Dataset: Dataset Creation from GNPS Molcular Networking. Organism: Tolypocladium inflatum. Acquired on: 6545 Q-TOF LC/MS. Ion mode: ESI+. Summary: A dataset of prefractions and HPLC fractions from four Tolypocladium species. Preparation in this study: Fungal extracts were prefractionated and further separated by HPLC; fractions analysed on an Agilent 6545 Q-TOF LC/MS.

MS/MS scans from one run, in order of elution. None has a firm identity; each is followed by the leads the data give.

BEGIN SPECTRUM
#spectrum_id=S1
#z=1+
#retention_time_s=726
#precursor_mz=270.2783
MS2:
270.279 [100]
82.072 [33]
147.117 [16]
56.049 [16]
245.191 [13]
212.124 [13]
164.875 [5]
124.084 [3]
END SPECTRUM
Tentative composition C17H36NO+. This scan alone may not settle the call.

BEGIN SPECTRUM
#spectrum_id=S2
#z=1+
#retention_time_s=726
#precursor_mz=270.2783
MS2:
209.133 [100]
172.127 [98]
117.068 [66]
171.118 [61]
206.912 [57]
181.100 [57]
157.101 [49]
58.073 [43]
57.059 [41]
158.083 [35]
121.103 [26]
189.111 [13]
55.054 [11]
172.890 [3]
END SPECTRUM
Tentative composition C17H36NO+. This scan alone may not settle the call. Some main peaks are unassigned, so the spectrum may be mixed.

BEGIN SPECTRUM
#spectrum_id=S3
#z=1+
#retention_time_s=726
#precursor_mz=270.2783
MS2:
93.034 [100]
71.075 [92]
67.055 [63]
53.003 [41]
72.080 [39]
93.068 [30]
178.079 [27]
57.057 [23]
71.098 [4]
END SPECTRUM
Tentative composition C17H36NO+. This scan alone may not settle the call.

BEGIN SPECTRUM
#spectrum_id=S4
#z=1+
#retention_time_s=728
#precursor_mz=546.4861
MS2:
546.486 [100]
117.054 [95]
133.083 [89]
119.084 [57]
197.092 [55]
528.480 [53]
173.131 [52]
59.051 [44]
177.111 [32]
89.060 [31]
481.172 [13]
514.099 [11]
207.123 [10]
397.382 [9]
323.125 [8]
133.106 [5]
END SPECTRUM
Tentative composition C35H64NO3+.

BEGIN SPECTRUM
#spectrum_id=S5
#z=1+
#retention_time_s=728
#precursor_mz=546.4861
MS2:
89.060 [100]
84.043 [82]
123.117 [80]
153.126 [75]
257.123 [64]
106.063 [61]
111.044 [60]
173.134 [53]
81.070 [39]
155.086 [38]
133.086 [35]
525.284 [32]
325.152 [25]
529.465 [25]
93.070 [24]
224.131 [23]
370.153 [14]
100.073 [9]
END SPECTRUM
Tentative composition C35H64NO3+. This scan alone may not settle the call.
Chance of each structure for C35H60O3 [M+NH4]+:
- 0.09 CCCCCCCOC(=O)OC1CCC2(C)C(=CCC3C2CCC2(C)C(C(C)CCCC(C)C)CCC32)C1
- 0.09 CCCCCCCCCCCOC(=O)CCC(C)C1CCC2C3CC=C4CC(O)CCC4(C)C3CCC12C
- 0.04 CCCCCCCCC1CCC2C3CC=C4CC(OC(=O)OCCCCCCC)CCC4(C)C3CCC12C
- 0.78 other
Peak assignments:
- 81.070 = C6H9+
- 93.070 = C7H9+
- 111.044 = C6H7O2+
- 123.117 = C9H15+
- 153.126 = C10H17O+
- 155.086 = C12H11+

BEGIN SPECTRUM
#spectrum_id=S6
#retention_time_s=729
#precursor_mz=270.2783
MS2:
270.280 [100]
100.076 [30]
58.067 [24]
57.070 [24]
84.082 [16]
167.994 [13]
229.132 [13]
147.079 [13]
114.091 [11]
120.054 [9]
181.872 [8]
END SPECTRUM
Tentative composition C17H36NO+.

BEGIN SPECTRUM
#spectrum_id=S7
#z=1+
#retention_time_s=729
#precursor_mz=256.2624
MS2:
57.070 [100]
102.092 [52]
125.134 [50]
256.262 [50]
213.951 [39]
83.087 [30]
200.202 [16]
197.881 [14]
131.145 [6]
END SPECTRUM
Ion formula C16H34NO+; adduct and structure open.

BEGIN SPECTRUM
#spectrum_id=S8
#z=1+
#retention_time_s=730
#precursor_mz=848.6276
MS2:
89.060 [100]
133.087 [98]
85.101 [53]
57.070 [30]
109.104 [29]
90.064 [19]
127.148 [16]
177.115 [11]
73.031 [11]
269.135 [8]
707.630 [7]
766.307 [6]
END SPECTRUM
Likely formula C42H86O15 ([M+NH4]+, ion C42H90NO15+).
Chance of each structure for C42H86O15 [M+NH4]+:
- 0.47 CCCCCCCCCCCCCCOCCOCCOCCOCCOCCOCCOCCOCCOCCOCCOCCOCCOCCOCCO
- 0.53 other
Peak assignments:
- 57.070 = C4H9+
- 85.101 = C6H13+
- 89.060 = C4H9O2+
- 127.148 = C9H19+
- 133.087 = C6H13O3+
- 177.115 = C11H15NO+•

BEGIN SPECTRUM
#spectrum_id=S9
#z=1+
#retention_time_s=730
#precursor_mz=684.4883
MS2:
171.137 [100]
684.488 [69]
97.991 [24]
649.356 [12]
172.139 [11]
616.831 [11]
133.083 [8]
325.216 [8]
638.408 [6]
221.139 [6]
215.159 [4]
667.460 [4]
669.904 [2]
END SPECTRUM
Likely formula C34H66O12 ([M+NH4]+, ion C34H70NO12+). This scan alone may not settle the call.
Chance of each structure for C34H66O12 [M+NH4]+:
- 0.33 CCCCCCCC(=O)OCCOCCOCCOCCOCCOCCOCCOCCOCCOC(=O)CCCCCCC
- 0.06 CCCCC(CC)C(=O)OCCOCCOCCOCCOCCOCCOCCOCCOCCOC(=O)C(CC)CCCC
- 0.03 CCCCCCCC(=O)OCCOCCOCCOCCOCCOCCOCCOCCOCCOC(=O)C(CC)CCCC
- 0.58 other
Peak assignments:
- 171.137 = C10H19O2+
- 221.139 = C10H21O5+
- 325.216 = C22H29O2+
- 667.460 = C34H67O12+ loss of NH3
- 684.488 = precursor

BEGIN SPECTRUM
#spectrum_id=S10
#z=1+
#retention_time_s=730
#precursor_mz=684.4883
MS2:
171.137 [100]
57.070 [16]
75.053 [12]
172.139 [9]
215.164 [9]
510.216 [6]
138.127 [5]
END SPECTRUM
Likely formula C34H66O12 ([M+NH4]+, ion C34H70NO12+).
Chance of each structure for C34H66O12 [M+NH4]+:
- 0.46 CCCCCCCC(=O)OCCOCCOCCOCCOCCOCCOCCOCCOCCOC(=O)CCCCCCC
- 0.09 CCCCC(CC)C(=O)OCCOCCOCCOCCOCCOCCOCCOCCOCCOC(=O)C(CC)CCCC
- 0.04 CCCCCCCC(=O)OCCOCCOCCOCCOCCOCCOCCOCCOCCOC(=O)C(CC)CCCC
- 0.41 other
Peak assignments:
- 57.070 = C4H9+
- 171.137 = C10H19O2+
- 215.164 = C12H23O3+

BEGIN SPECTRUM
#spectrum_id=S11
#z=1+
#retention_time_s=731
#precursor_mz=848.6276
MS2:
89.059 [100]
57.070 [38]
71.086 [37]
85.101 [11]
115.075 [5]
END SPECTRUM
Likely formula C42H86O15 ([M+NH4]+, ion C42H90NO15+).
Chance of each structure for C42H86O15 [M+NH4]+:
- 0.30 CCCCCCCCCCCCCCOCCOCCOCCOCCOCCOCCOCCOCCOCCOCCOCCOCCOCCOCCO
- 0.70 other
Peak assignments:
- 57.070 = C4H9+
- 71.086 = C5H11+
- 85.101 = C6H13+
- 89.059 = C4H9O2+
- 115.075 = C6H11O2+

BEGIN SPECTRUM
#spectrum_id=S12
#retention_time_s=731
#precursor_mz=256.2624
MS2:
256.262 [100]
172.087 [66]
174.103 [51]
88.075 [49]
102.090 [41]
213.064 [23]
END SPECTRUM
Tentative composition C16H34NO+.

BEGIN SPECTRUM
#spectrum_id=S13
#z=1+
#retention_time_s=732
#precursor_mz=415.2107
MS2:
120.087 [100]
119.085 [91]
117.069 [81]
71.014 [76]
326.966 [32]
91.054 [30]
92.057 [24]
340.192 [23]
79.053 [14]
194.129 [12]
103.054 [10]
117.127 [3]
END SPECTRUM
Tentative composition C24H31O6+.
Chance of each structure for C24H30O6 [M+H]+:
- 0.38 CCc1ccc(C2OC3COC(c4ccc(CC)cc4)OC3C(C(O)CO)O2)cc1
- 0.62 other
Peak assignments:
- 71.014 = C3H3O2+
- 91.054 = C7H7+
- 103.054 = C8H7+
- 117.069 = C9H9+
- 119.085 = C9H11+
- 194.129 = C12H18O2+•

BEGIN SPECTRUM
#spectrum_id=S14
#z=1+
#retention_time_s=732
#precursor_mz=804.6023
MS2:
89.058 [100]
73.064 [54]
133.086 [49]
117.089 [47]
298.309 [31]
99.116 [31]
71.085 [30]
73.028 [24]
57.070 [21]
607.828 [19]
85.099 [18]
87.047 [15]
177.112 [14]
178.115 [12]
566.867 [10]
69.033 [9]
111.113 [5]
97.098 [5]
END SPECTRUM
Tentative composition C40H86NO14+.

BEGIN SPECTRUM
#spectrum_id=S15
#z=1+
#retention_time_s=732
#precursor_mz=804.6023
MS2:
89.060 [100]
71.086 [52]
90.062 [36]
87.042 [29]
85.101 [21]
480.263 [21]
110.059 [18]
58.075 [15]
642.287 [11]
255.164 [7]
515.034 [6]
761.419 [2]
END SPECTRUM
Likely formula C40H82O14 ([M+NH4]+, ion C40H86NO14+). This scan alone may not settle the call.
Chance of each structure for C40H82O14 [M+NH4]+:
- 0.30 CCCCCCCCCCCCCCOCCOCCOCCOCCOCCOCCOCCOCCOCCOCCOCCOCCOCCO
- 0.70 other
Peak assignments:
- 71.086 = C5H11+
- 85.101 = C6H13+
- 89.060 = C4H9O2+

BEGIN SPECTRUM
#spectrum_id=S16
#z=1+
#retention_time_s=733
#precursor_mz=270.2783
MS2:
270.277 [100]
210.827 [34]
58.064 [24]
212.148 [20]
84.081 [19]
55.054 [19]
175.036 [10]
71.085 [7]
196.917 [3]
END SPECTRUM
Tentative composition C17H36NO+. This scan alone may not settle the call.

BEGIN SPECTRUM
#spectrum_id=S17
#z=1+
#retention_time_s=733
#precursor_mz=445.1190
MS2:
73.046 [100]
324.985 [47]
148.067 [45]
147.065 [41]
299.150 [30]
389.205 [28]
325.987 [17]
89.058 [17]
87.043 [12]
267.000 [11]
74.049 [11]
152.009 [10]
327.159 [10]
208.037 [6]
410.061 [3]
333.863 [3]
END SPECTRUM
Reads as siloxane background ion.

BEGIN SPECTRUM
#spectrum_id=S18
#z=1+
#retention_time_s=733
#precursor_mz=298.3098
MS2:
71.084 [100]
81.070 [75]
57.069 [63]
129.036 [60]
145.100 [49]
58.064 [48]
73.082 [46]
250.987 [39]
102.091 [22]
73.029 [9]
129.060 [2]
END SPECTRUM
Tentative composition C19H40NO+. May be an in-source fragment.

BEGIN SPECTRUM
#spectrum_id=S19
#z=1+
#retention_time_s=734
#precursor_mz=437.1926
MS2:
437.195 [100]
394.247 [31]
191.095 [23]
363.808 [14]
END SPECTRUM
Tentative composition C24H30NaO6+. This scan alone may not settle the call.

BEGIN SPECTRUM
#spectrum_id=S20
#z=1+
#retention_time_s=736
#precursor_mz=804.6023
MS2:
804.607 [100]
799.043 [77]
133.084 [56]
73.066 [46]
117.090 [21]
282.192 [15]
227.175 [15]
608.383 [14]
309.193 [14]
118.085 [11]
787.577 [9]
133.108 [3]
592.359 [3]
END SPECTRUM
Tentative composition C40H86NO14+. This scan alone may not settle the call.

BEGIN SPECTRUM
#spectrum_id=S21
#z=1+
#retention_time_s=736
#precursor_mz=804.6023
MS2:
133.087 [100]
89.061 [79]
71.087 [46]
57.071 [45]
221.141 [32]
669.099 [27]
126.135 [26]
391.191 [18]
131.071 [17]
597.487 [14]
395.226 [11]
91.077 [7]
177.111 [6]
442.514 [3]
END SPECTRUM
Tentative composition C40H86NO14+.

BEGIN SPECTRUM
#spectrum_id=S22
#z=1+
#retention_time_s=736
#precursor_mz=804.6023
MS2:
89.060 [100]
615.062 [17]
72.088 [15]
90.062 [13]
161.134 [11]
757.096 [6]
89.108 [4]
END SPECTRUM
[M+NH4]+ of C40H82O14; a weak lead is CCCCCCCCCCCCCCOCCOCCOCCOCCOCCOCCOCCOCCOCCOCCOCCOCCOCCO or something close to it. This scan alone may not settle the call.
Chance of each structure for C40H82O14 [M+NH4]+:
- 0.52 CCCCCCCCCCCCCCOCCOCCOCCOCCOCCOCCOCCOCCOCCOCCOCCOCCOCCO
- 0.48 other
Peak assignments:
- 89.060 = C4H9O2+

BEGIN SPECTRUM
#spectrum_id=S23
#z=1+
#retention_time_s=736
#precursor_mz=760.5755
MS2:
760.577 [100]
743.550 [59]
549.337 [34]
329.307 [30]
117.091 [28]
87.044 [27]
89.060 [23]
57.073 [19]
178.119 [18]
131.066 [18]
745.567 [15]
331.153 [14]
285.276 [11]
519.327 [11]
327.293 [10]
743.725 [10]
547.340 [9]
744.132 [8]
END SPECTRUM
Ion formula C38H82NO13+; adduct and structure open. Class: Organooxygen compounds. This scan alone may not settle the call.
Peak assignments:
- 87.044 = C4H7O2+
- 89.060 = C4H9O2+
- 117.091 = C6H13O2+
- 327.293 = C23H37N+•
- 329.307 = C23H39N+•
- 331.153 = C19H23O5+
- 743.550 = C38H79O13+ loss of NH3
- 760.577 = precursor

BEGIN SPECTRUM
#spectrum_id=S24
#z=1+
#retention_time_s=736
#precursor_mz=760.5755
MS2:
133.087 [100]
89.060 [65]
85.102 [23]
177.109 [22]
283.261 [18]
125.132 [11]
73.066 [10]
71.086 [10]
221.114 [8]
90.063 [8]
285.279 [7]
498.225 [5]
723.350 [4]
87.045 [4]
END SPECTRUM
Ion formula C38H82NO13+; adduct and structure open. This scan alone may not settle the call.

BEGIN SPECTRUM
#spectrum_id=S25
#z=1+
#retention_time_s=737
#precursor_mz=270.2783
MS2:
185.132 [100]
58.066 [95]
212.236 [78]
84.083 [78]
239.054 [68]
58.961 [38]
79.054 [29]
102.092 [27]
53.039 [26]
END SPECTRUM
Tentative composition C17H36NO+. This scan alone may not settle the call. Some main peaks are unassigned, so the spectrum may be mixed.
